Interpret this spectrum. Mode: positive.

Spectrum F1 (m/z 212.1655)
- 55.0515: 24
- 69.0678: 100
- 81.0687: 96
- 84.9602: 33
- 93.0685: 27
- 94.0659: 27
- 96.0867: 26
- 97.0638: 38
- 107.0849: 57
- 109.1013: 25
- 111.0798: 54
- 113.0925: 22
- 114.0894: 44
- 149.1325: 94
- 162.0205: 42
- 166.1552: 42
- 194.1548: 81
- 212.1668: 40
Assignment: Likely formula C12H21NO2 ([M+H]+, ion C12H22NO2+). tR 12.3 min.

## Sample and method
Organism: Mus musculus
Acquired on: 6545 Q-TOF LC/MS
Latitude and longitude as deposited: 40.00 N, 83.02 W
Material: bronchoalveolar lavage fluid
Health: ARDS (acute respiratory distress syndrome)
Extract: chloroform-methanol-water (1:3:1)
Treatment: sham
Dataset: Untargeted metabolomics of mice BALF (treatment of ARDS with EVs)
